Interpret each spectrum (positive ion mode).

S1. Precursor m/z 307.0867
+++ (above 50% of base peak): m/z 307.0861 [precursor]
++ (15-50%): m/z 124.0871 [C6H10N3+] 184.0061 [C7H6NO3S+] 204.0439 [C6H10N3O3S+]
+ (below 15%): m/z 53.0340 55.0430 65.0390 [C5H5+] 70.8787 90.0242 92.9305 93.0339 [C6H5O+] 108.0439 [C6H6NO+] 120.0446 [C7H6NO+] 123.0791 [C6H9N3+•] 136.0397 [C7H6NO2+] 148.0507 [C7H6N3O+] 186.0339 [C6H8N3O2S+] 188.0491 [C6H10N3O2S+] 212.8167 241.1085 [C13H13N4O+]
Call: Likely Cc1cc(C)nc(NS(=O)(=O)c2ccc(NC=O)cc2)n1 (C13H14N4O3S, [M+H]+). Class: Benzene and substituted derivatives. tR 240 s.
Structure candidates for C13H14N4O3S [M+H]+, most likely first: 0.72 Cc1cc(C)nc(NS(=O)(=O)c2ccc(NC=O)cc2)n1; 0.28 none of these

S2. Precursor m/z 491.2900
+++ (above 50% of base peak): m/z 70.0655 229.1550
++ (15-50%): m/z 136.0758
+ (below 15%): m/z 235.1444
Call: Formula candidates: C30H39N2O4+ 0.81. If right, neutral C30H38N2O4, [M+H]+. If C30H39N2O4+: peaks explained: 235.1444 C13H19N2O2+, 229.1550 C11H21N2O3+, 136.0758 C8H10NO+, 70.0655 C4H8N+. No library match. tR 257 s.

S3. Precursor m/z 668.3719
+++ (above 50% of base peak): m/z 70.0655 [C4H8N+] 229.1548 [C11H21N2O3+]
++ (15-50%): m/z 212.1032 [C9H14N3O3+] 440.2497
+ (below 15%): m/z 86.0965 [C5H12N+] 167.0816 [C8H11N2O2+] 184.1080 [C8H14N3O2+] 195.0762 [C9H11N2O3+] 201.1234 [C9H17N2O3+] 229.1777 [C9H21N6O+]
Call: Tentative composition C29H50N9O9+. tR 295 s.

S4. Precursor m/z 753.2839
+++ (above 50% of base peak): m/z 257.1036 [C13H13N4O2+]
++ (15-50%): m/z 244.0957 [C12H12N4O2+•] 360.1192 [C17H18N3O6+] 377.1454
+ (below 15%): m/z 70.0655 [C4H8N+] 229.0974 [C13H13N2O2+] 245.1023 [C11H17O6+] 282.0869 [C15H12N3O3+] 317.1132 [C16H17N2O5+] 652.8440
Call: Tentatively Riboflavin, Cc1cc2nc3c(=O)[nH]c(=O)nc-3n(CC(O)C(O)C(O)CO)c2cc1C (C17H20N4O6, [2M+H]+). This ion alone may not settle the call. tR 320 s.

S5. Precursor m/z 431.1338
+++ (above 50% of base peak): m/z 249.0762 [C13H13O5+] 261.0760 [C14H13O5+]
++ (15-50%): m/z 167.0341 [C8H7O4+] 233.0811 [C13H13O4+] 279.0856 [C14H15O6+] 367.1185 [C21H19O6+]
+ (below 15%): m/z 95.0494 [C6H7O+] 137.0601 [C8H9O2+] 139.0395 [C7H7O3+] 145.0660 153.0554 [C8H9O3+] 173.0603 [C11H9O2+] 187.0769 191.0710 [C11H11O3+] 193.0507 201.0555 [C12H9O3+] 205.0874 215.0709 [C13H11O3+] 219.0657 [C12H11O4+] 229.0505 [C13H9O4+] 229.0872 231.0662 [C13H11O4+] 243.0662 [C14H11O4+] 289.0726
Call: Ion C22H23O9+, likely [M+H]+ of C22H22O9; structure open. tR 321 s.

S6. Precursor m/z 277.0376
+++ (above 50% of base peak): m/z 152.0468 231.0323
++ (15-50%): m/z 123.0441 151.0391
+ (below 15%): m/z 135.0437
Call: Precursor loses CH2O2 to 231.0323. Formula candidates: C10H13O7S+ 0.89; C13H10ClN2O3+ 0.11. If right, neutral C10H12O7S, [M+H]+. If C10H13O7S+: fragments: 231.0323 C9H11O5S+, 151.0391 C8H7O3+, 135.0437 C8H7O2+, 123.0441 C7H7O2+. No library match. tR 342 s.

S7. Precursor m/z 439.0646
+++ (above 50% of base peak): m/z 163.0391 [C9H7O3+]
++ (15-50%): m/z 165.0186 [C8H5O4+] 379.0449 [C20H11O8+]
+ (below 15%): m/z 137.0236 [C7H5O3+] 145.0288 [C9H5O2+] 153.0189 [C7H5O4+] 183.0289 [C8H7O5+] 275.0565 297.0408 421.0551 [C22H13O9+]
Call: Ion C22H15O10+, likely [M+H]+ of C22H14O10; structure open. tR 347 s.

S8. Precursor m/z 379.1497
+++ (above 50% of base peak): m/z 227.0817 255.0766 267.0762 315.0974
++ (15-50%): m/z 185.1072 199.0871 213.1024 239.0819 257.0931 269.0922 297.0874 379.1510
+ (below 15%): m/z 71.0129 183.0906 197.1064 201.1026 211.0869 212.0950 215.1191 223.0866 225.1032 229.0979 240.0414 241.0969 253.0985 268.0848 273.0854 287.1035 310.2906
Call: Precursor loses C6H12O6 to 199.0871. Formula: undetermined. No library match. tR 352 s.

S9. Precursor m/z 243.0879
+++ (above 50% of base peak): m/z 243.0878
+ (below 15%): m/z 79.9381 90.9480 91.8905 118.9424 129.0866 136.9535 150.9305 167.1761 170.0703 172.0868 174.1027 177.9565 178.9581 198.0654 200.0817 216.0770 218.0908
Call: Precursor loses HCN to 216.0770, HNCO to 200.0817. Formula candidates: C12H11N4O2+ 0.51. If right, neutral C12H10N4O2, [M+H]+. If C12H11N4O2+: main product ions: 216.0770 C11H10N3O2+, 200.0817 C11H10N3O+, 198.0654 C11H8N3O+, 172.0868 C10H10N3+. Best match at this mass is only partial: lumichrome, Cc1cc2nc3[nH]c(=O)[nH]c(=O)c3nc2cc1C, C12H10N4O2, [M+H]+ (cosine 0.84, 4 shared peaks). tR 364 s.

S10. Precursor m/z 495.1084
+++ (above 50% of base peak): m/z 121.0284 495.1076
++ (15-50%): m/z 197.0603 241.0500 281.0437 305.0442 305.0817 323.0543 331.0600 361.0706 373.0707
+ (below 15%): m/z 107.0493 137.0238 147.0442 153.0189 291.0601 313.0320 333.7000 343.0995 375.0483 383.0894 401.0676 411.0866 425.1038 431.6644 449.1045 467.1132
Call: Precursor loses CO to 467.1132. Formula: undetermined. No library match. tR 510 s.

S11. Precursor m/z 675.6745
+++ (above 50% of base peak): m/z 338.3419 [C22H44NO+]
++ (15-50%): m/z 57.0705 [C4H9+] 69.0703 [C5H9+] 83.0857 [C6H11+] 95.0856 [C7H11+] 97.1012 [C7H13+] 321.3161 [C22H41O+]
+ (below 15%): m/z 55.0549 [C4H7+] 67.0547 [C5H7+] 71.0859 [C5H11+] 81.0702 [C6H9+] 100.0754 [C5H10NO+] 107.0855 [C8H11+] 109.1014 [C8H13+] 111.1168 [C8H15+] 114.0917 [C6H12NO+] 121.1013 [C9H13+] 135.1170 [C10H15+] 137.1331 [C10H17+] 142.1227 [C8H16NO+] 149.1326 [C11H17+] 163.1473 [C12H19+] 177.1646 [C13H21+] 303.3058 [C22H39+] 309.2506
Call: Ion formula C44H87N2O2+; adduct and structure open. This scan alone may not settle the call. tR 767 s.

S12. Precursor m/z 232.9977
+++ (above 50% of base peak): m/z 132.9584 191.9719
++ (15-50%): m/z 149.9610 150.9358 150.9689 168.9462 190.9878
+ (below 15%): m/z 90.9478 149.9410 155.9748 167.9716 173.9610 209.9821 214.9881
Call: Reads as inorganic or metal-containing ion. tR 855 s.

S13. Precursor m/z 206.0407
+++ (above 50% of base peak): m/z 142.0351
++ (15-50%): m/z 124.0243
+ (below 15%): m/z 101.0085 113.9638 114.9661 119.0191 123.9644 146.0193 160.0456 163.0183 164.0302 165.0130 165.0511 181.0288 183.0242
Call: Formula candidates: C5H8N3O6+ 0.12. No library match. tR 866 s.

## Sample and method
Organism: Lactobacillus reuteri
Mass spectrometer: Q Exactive
Sample: time: 120 h; medium: PBS 1x enriched with chemical compounds; extract: methanol-water 1:1; setting: anaerobic; material: bacterial culture; method: reverse phase C18, positive mode, Q Exactive
Dataset: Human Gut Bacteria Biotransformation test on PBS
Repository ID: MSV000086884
